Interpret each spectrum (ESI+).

Spectrum(title="S1", ce=55, precursor=171.1489, charge="1+", mz=[55.055, 69.071, 72.045, 83.086, 89.071, 171.149], intensity=[31, 5, 100, 28, 39, 7], ann=["C4H7+", "C5H9+", "C3H6NO+ loss of C6H13N", "C6H11+ loss of C3H8N2O", "C3H9N2O+ loss of C6H10", "precursor"])
Result: Likely formula C9H18N2O ([M+H]+, ion C9H19N2O+). Retention time: 253 s.
Ranked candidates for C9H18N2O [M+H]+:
- 3-Cyclohexyl-1,1-dimethylurea, CN(C)C(=O)NC1CCCCC1 0.27
- not listed 0.73

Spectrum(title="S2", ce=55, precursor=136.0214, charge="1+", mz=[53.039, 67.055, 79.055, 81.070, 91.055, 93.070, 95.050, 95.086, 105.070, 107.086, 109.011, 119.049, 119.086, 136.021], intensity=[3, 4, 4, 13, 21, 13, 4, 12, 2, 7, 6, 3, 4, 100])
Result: Tentative composition C7H6NS+. Retention time: 242 s.

Spectrum(title="S3", ce=55, precursor=114.0915, charge="1+", mz=[55.055, 59.050, 67.055, 69.071, 72.938, 73.047, 73.065, 79.055, 90.948, 91.058, 95.086, 96.081, 97.065, 114.091], intensity=[22, 8, 4, 18, 12, 4, 3, 14, 4, 11, 4, 9, 4, 100], ann=["C4H7+ loss of C2H5NO", "C3H7O+ loss of C3H5N", "C5H7+ loss of CH5NO", "C5H9+ loss of CH3NO", "", "", "C4H9O+ loss of C2H3N", "C6H7+ loss of H2O + NH3", "", "", "", "C6H10N+ loss of H2O", "C6H9O+ loss of NH3", "precursor"])
Result: Likely formula C6H11NO ([M+H]+, ion C6H12NO+). Retention time: 271 s.
Ranked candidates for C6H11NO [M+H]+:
- Caprolactam, OC1=NCCCCC1 0.42
- not listed 0.58

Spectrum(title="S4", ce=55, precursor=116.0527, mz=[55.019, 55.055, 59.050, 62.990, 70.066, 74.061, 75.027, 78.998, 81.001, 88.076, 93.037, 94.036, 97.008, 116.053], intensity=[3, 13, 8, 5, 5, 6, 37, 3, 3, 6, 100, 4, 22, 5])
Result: Tentative composition C5H10NS+. Much of the strong signal is not assigned to this ion. Retention time: 229 s.

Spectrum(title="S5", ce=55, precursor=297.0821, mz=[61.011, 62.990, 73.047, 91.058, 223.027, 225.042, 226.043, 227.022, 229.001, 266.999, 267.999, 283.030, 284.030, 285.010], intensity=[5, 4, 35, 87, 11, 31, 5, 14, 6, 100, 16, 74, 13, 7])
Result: Reads as siloxane background ion. Retention time: 230 s.

Spectrum(title="S6", ce=55, precursor=171.1489, charge="1+", mz=[55.055, 69.071, 72.045, 83.086, 89.071, 171.149], intensity=[36, 6, 100, 30, 39, 8], ann=["C4H7+", "C5H9+", "C3H6NO+ loss of C6H13N", "C6H11+ loss of C3H8N2O", "C3H9N2O+ loss of C6H10", "precursor"])
Result: Likely formula C9H18N2O ([M+H]+, ion C9H19N2O+). Retention time: 263 s.
Ranked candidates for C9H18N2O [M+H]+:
- 3-Cyclohexyl-1,1-dimethylurea, CN(C)C(=O)NC1CCCCC1 0.27
- not listed 0.73

Spectrum(title="S7", ce=55, precursor=134.0599, charge="1+", mz=[59.050, 69.034, 79.055, 91.055, 93.037, 93.070, 95.050, 105.034, 105.070, 106.065, 107.049, 107.086, 119.085, 134.060], intensity=[6, 7, 18, 16, 3, 9, 3, 11, 15, 37, 4, 25, 10, 100], ann=["", "C4H5O+ loss of C4H3N", "C6H7+ loss of C2HNO", "C7H7+ loss of HNCO", "", "", "C6H7O+ loss of C2HN", "C7H5O+ loss of CH3N", "", "C7H8N+ loss of CO", "C7H7O+ loss of HCN", "", "", "precursor"])
Result: Likely formula C8H7NO ([M+H]+, ion C8H8NO+). Retention time: 271 s.

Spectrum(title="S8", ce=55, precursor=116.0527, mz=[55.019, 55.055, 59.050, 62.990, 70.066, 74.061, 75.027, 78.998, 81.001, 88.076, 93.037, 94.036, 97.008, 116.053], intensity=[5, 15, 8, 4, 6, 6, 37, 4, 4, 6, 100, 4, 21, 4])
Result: Tentative composition C5H10NS+. Much of the strong signal is not assigned to this ion. Retention time: 248 s.

Spectrum(title="S9", ce=55, precursor=245.1280, mz=[70.066, 98.060, 113.097, 120.081, 128.116, 139.103, 152.111, 153.114, 154.073, 154.122, 168.137, 169.141, 172.112, 199.179], intensity=[100, 9, 12, 56, 10, 6, 8, 25, 48, 14, 11, 29, 12, 9], ann=["C4H8N+", "C5H8NO+", "C7H13O+", "C8H10N+", "", "", "", "", "C7H10N2O2+•", "", "", "", "C12H14N+ loss of C2H3NO2", ""])
Result: Tentatively cyclo(L-Phe-D-Pro), O=C1NC(Cc2ccccc2)C(=O)N2CCCC12 or a related isomer (C14H16N2O2, [M+H]+). Class: Carboxylic acids and derivatives. Retention time: 258 s.
Ranked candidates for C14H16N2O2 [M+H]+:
- cyclo(L-Phe-D-Pro), O=C1NC(Cc2ccccc2)C(=O)N2CCCC12 0.56
- not listed 0.44

Spectrum(title="S10", ce=55, precursor=99.0808, charge="1+", mz=[53.039, 55.055, 57.034, 79.055, 81.070, 82.074, 99.081], intensity=[4, 19, 5, 27, 100, 4, 16], ann=["", "C4H7+ loss of C2H4O", "C3H5O+ loss of C3H6", "", "C6H9+ loss of H2O", "", "precursor"])
Result: Likely formula C6H10O ([M+H]+, ion C6H11O+). Retention time: 229 s.
Ranked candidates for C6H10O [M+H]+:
- Cyclohexanone, O=C1CCCCC1 0.25
- 3-methylcyclopentanone, CC1CCC(=O)C1 0.08
- 4-hexen-3-one, CC=CC(=O)CC 0.07
- not listed 0.60

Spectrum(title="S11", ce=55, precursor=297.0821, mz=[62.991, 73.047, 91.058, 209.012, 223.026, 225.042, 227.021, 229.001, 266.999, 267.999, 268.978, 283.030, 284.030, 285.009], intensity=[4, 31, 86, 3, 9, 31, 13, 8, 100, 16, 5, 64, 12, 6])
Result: Reads as siloxane background ion. Retention time: 270 s.

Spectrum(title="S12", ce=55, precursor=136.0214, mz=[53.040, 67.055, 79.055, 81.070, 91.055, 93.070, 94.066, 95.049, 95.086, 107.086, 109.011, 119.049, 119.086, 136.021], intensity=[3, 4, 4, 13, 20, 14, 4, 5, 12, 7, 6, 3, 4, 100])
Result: Tentative composition C7H6NS+. Retention time: 270 s.

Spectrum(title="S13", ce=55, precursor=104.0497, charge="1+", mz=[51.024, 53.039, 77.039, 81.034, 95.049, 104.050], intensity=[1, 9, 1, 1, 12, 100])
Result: Formula: undetermined. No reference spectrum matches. Retention time: 235 s.

Spectrum(title="S14", ce=55, precursor=89.0602, charge="1+", mz=[57.034, 61.011, 61.029, 71.050, 72.045, 72.938, 87.004, 89.060], intensity=[2, 14, 100, 2, 5, 2, 2, 4], ann=["", "", "C2H5O2+ loss of C2H4", "", "", "", "", "precursor"])
Result: Likely formula C4H8O2 ([M+H]+, ion C4H9O2+). Retention time: 269 s.
Ranked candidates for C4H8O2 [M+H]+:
- Ethyl acetate, CCOC(C)=O 0.41
- 2-methoxy-3-methyloxirane, COC1OC1C 0.05
- 2-methyloxetan-2-ol, CC1(O)CCO1 0.04
- not listed 0.50

Spectrum(title="S15", ce=55, precursor=171.1489, charge="1+", mz=[55.055, 57.071, 69.071, 72.045, 83.086, 89.071, 171.149], intensity=[34, 2, 6, 100, 28, 37, 9], ann=["C4H7+", "", "C5H9+", "C3H6NO+ loss of C6H13N", "C6H11+ loss of C3H8N2O", "C3H9N2O+ loss of C6H10", "precursor"])
Result: Likely formula C9H18N2O ([M+H]+, ion C9H19N2O+). Retention time: 243 s.
Ranked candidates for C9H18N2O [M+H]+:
- 3-Cyclohexyl-1,1-dimethylurea, CN(C)C(=O)NC1CCCCC1 0.27
- not listed 0.73

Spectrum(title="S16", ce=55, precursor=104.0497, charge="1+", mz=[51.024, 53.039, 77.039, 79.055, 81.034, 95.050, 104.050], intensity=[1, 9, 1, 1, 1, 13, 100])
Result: By mass alone: 77.039 C6H5+. Formula: undetermined. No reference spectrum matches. Retention time: 254 s.

Spectrum(title="S17", ce=55, precursor=89.0602, charge="1+", mz=[61.029, 71.050, 72.045, 72.081, 72.938, 89.060], intensity=[100, 3, 4, 2, 3, 4], ann=["C2H5O2+ loss of C2H4", "", "", "", "", "precursor"])
Result: Likely formula C4H8O2 ([M+H]+, ion C4H9O2+). Retention time: 230 s.
Ranked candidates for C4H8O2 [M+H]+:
- Ethyl acetate, CCOC(C)=O 0.41
- 2-methoxy-3-methyloxirane, COC1OC1C 0.05
- 2-methyloxetan-2-ol, CC1(O)CCO1 0.04
- not listed 0.50

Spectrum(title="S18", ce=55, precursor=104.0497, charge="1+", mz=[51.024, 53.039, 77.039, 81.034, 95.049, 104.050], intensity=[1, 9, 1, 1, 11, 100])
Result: Composition C7H6N+; not identified further. Retention time: 225 s.

Spectrum(title="S19", ce=55, precursor=99.0807, charge="1+", mz=[53.039, 55.055, 57.034, 79.055, 81.070, 82.074, 99.081], intensity=[3, 18, 5, 27, 100, 5, 18], ann=["", "C4H7+ loss of C2H4O", "C3H5O+ loss of C3H6", "", "C6H9+ loss of H2O", "", "precursor"])
Result: Likely formula C6H10O ([M+H]+, ion C6H11O+). Retention time: 257 s.
Ranked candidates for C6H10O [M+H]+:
- Cyclohexanone, O=C1CCCCC1 0.25
- 3-methylcyclopentanone, CC1CCC(=O)C1 0.08
- 4-hexen-3-one, CC=CC(=O)CC 0.07
- not listed 0.60

Spectrum(title="S20", ce=55, precursor=205.0856, charge="1+", mz=[57.071, 65.039, 88.022, 93.034, 111.044, 116.053, 121.028, 121.039, 149.023, 150.026, 188.034], intensity=[9, 17, 4, 5, 4, 3, 34, 5, 100, 7, 3], ann=["C4H9+", "C5H5+", "", "C6H5O+", "", "", "C7H5O2+ loss of C5H8O", "", "C8H5O3+ loss of C4H8", "", ""])
Result: Likely Monobutyl phthalate, CCCCOC(=O)c1ccccc1C(=O)O or a close isomer (C12H14O4, [M+H-H2O]+). Class: Benzene and substituted derivatives. Retention time: 245 s.
Ranked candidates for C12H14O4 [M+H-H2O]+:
- Monobutyl phthalate, CCCCOC(=O)c1ccccc1C(=O)O 0.35
- not listed 0.65

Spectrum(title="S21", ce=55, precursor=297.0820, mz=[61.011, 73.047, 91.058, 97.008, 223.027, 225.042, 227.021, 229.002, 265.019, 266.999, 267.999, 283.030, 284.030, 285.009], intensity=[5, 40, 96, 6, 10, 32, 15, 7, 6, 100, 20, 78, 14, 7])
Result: Reads as siloxane background ion. Retention time: 261 s.

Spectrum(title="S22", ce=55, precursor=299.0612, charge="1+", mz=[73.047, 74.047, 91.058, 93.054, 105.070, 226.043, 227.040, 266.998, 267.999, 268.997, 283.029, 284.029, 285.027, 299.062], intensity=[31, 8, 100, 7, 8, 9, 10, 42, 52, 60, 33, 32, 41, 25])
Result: By mass alone: 93.054 C3H9O3+. Formula: undetermined. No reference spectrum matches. Retention time: 247 s.

Spectrum(title="S23", ce=55, precursor=99.0808, charge="1+", mz=[53.039, 55.055, 57.034, 79.055, 81.070, 82.074, 99.081], intensity=[4, 18, 5, 27, 100, 5, 16], ann=["", "C4H7+ loss of C2H4O", "C3H5O+ loss of C3H6", "", "C6H9+ loss of H2O", "", "precursor"])
Result: Likely formula C6H10O ([M+H]+, ion C6H11O+). Retention time: 238 s.
Ranked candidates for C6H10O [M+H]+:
- Cyclohexanone, O=C1CCCCC1 0.25
- 3-methylcyclopentanone, CC1CCC(=O)C1 0.08
- 4-hexen-3-one, CC=CC(=O)CC 0.07
- not listed 0.60

Spectrum(title="S24", ce=55, precursor=171.1490, charge="1+", mz=[55.055, 69.071, 72.045, 73.048, 83.086, 89.071, 171.149], intensity=[29, 5, 100, 3, 25, 39, 7], ann=["C4H7+", "C5H9+", "C3H6NO+ loss of C6H13N", "", "C6H11+ loss of C3H8N2O", "C3H9N2O+ loss of C6H10", "precursor"])
Result: Likely formula C9H18N2O ([M+H]+, ion C9H19N2O+). Retention time: 234 s.
Ranked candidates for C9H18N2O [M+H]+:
- 3-Cyclohexyl-1,1-dimethylurea, CN(C)C(=O)NC1CCCCC1 0.27
- not listed 0.73

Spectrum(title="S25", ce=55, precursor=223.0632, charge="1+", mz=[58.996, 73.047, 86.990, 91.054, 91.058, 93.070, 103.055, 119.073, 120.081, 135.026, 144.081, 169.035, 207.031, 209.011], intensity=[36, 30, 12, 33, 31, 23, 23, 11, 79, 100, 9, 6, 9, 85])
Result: By mass alone: 144.081 C10H10N+, 120.081 C8H10N+, 103.055 C8H7+, 93.070 C7H9+, 91.054 C7H7+. Often a marker: 120.081 (phenylalanine immonium), 91.054 (benzyl or tropylium); isomers are possible. Formula: undetermined. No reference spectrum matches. Retention time: 244 s.

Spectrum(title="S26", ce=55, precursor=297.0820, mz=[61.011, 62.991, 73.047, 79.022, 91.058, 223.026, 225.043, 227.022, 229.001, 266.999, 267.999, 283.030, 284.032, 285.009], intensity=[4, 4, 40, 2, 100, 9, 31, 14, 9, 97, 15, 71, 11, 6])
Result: Reads as siloxane background ion. Retention time: 239 s.

Spectrum(title="S27", ce=55, precursor=99.0808, charge="1+", mz=[53.039, 55.055, 57.034, 79.055, 81.070, 82.074, 99.081], intensity=[4, 16, 5, 26, 100, 5, 17], ann=["C4H5+ loss of C2H6O", "C4H7+ loss of C2H4O", "C3H5O+ loss of C3H6", "", "C6H9+ loss of H2O", "", "precursor"])
Result: Likely formula C6H10O ([M+H]+, ion C6H11O+). Retention time: 248 s.
Ranked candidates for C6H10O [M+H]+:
- Cyclohexanone, O=C1CCCCC1 0.25
- 3-methylcyclopentanone, CC1CCC(=O)C1 0.08
- 4-hexen-3-one, CC=CC(=O)CC 0.07
- not listed 0.60

Spectrum(title="S28", ce=55, precursor=89.0601, charge="1+", mz=[57.034, 61.029, 71.050, 72.045, 89.060], intensity=[2, 100, 3, 3, 4], ann=["", "C2H5O2+ loss of C2H4", "", "", "precursor"])
Result: Likely formula C4H8O2 ([M+H]+, ion C4H9O2+). Retention time: 249 s.
Ranked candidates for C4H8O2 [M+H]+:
- Ethyl acetate, CCOC(C)=O 0.41
- 2-methoxy-3-methyloxirane, COC1OC1C 0.05
- 2-methyloxetan-2-ol, CC1(O)CCO1 0.04
- not listed 0.50

Spectrum(title="S29", ce=55, precursor=89.0601, charge="1+", mz=[61.029, 71.050, 72.045, 72.938, 89.060], intensity=[100, 3, 3, 3, 4], ann=["C2H5O2+ loss of C2H4", "", "", "", "precursor"])
Result: Likely formula C4H8O2 ([M+H]+, ion C4H9O2+). Retention time: 240 s.
Ranked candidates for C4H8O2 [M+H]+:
- Ethyl acetate, CCOC(C)=O 0.41
- 2-methoxy-3-methyloxirane, COC1OC1C 0.05
- 2-methyloxetan-2-ol, CC1(O)CCO1 0.04
- not listed 0.50

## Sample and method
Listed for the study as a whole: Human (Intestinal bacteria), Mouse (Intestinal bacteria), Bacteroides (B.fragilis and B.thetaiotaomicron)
MS platform: Thermo Q-Exactive HF
Material: culture medium supernatant
Treatment: 13C-labelled inulin tracer
Method: Fmoc-derivatization-LC-HRMS
Time: 24 h
Title: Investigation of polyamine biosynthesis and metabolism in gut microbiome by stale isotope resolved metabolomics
